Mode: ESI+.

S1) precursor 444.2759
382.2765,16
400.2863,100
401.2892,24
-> Mass differences fit CO2 to 400.2863. Formula candidates: C23H42NO5S+ (score 0.25, explains 70%). tR 5.1 min.

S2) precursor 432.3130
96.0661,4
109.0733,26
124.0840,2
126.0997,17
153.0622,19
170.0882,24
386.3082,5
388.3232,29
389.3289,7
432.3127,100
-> Mass differences fit CO2 to 388.3232, CH2O2 to 386.3082. tR 6.6 min.

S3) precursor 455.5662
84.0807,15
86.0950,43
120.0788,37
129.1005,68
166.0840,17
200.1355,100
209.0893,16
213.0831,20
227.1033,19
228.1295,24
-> Fragments with one fitting formula: 84.0807 C5H10N+. tR 3.7 min.

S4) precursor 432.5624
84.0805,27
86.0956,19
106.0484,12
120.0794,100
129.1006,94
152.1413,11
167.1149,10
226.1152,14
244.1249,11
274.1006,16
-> Fragments with one fitting formula: 86.0956 C5H12N+, 84.0805 C5H10N+. tR 3.4 min.

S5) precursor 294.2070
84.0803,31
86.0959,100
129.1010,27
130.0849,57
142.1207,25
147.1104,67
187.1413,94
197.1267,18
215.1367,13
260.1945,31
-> C17H28NO3+; most likely C17H27NO3 as [M+H]+. No structure assigned. Some main peaks are unassigned, so the spectrum may be mixed. tR 3.4 min.

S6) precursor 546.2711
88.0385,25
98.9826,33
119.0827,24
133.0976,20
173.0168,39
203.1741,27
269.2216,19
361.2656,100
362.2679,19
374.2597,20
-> Fragments with one fitting formula: 88.0385 C3H6NO2+. tR 6.7 min.

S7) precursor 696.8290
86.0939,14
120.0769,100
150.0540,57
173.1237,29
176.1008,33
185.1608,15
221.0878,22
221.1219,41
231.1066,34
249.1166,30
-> No confident match or formula. tR 4.3 min.

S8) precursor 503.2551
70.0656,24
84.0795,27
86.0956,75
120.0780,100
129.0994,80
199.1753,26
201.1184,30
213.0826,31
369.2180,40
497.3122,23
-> Fragments with one fitting formula: 86.0956 C5H12N+, 70.0656 C4H8N+. tR 3.7 min.

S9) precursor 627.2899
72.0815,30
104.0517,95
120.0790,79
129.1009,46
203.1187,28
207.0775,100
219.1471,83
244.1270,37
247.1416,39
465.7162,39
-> Fragments with one fitting formula: 72.0815 C4H10N+. tR 3.3 min.

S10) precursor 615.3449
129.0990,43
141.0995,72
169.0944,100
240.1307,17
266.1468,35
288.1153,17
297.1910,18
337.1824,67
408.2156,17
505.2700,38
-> Not annotated. tR 3.5 min.

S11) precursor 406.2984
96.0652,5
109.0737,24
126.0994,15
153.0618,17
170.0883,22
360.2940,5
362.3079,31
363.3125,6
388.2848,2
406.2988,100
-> Mass differences fit CO2 to 362.3079, CH2O2 to 360.2940. tR 6.4 min.

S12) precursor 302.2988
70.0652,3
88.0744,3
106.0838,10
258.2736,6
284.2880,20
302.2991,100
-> Mass differences fit H2O to 284.2880. Fragments with one fitting formula: 70.0652 C4H8N+. tR 6.4 min.

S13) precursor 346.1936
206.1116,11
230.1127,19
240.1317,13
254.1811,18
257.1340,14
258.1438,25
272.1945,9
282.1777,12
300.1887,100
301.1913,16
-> Mass differences fit CH2O2 to 300.1887, CH2O2 + H2O to 282.1777. tR 5.3 min.

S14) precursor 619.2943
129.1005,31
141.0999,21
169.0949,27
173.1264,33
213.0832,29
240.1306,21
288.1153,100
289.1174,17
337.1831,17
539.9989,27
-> No annotation. tR 3.5 min.

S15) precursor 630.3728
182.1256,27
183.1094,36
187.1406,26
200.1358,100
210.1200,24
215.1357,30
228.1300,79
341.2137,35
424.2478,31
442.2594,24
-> Not annotated. tR 3.7 min.

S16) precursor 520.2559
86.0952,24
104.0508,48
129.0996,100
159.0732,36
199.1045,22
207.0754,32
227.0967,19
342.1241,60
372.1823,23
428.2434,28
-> Unassigned. tR 3.7 min.

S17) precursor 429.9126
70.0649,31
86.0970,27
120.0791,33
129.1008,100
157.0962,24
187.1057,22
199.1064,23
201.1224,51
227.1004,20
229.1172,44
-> Fragments with one fitting formula: 86.0970 C5H12N+, 70.0649 C4H8N+. tR 3.2 min.

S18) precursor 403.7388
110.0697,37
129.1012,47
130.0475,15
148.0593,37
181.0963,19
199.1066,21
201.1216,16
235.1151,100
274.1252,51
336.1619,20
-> Unknown. tR 3.4 min.

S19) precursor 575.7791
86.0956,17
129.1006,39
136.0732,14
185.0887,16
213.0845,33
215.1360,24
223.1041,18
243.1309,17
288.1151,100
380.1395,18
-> Fragments with one fitting formula: 86.0956 C5H12N+. tR 3.4 min.

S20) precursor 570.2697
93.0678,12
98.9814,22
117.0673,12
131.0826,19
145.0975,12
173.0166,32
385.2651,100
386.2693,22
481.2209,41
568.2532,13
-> Unknown. tR 6.6 min.

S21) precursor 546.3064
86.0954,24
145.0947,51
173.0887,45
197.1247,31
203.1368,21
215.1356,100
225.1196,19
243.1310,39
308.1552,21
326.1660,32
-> Fragments with one fitting formula: 86.0954 C5H12N+. tR 3.6 min.

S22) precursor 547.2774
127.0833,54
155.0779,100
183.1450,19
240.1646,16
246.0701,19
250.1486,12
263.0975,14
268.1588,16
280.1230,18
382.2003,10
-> Unassigned. tR 3.8 min.

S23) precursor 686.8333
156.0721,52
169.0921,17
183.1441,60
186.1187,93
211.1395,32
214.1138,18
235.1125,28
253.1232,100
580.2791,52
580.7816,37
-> Unknown. tR 4.0 min.

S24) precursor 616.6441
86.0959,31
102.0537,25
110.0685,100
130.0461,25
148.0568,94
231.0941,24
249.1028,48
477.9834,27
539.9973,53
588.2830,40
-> Fragments with one fitting formula: 86.0959 C5H12N+. tR 3.8 min.

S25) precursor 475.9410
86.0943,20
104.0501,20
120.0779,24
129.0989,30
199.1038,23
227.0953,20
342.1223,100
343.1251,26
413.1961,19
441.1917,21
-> Fragments with one fitting formula: 104.0501 C7H6N+. tR 3.8 min.

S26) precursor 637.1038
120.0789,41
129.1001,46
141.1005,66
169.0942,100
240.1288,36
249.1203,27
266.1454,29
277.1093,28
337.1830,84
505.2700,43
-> Not annotated. tR 3.5 min.

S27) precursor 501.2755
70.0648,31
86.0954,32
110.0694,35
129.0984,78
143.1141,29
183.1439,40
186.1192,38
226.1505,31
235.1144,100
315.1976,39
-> Fragments with one fitting formula: 86.0954 C5H12N+, 70.0648 C4H8N+. tR 3.8 min.

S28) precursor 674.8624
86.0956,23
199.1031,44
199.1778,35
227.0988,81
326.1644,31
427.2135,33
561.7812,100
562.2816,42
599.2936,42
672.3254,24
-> Fragments with one fitting formula: 86.0956 C5H12N+. tR 3.6 min.

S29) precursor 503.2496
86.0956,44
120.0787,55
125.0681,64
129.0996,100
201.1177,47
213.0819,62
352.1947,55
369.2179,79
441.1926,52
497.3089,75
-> Fragments with one fitting formula: 86.0956 C5H12N+. tR 3.7 min.

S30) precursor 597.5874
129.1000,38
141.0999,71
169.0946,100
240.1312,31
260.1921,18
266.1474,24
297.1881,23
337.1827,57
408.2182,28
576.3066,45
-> Unknown. tR 3.5 min.

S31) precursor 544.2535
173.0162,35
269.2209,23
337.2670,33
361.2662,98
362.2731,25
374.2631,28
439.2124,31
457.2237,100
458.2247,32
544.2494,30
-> Not annotated. tR 6.6 min.

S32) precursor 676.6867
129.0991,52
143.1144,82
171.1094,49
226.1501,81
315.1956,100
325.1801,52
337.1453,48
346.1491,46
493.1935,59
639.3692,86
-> Not annotated. tR 3.9 min.

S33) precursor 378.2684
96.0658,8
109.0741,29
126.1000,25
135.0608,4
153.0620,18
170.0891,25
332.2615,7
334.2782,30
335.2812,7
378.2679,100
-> Mass differences fit CO2 to 334.2782, CH2O2 to 332.2615. tR 5.8 min.

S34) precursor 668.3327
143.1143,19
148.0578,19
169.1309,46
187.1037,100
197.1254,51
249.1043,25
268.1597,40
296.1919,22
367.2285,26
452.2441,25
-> No annotation. tR 3.7 min.

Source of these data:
Source given for the study: food metagenome
MS platform: maXis
Method: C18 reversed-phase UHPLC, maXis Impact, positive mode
Material: turkey
Extract: ethanol
Data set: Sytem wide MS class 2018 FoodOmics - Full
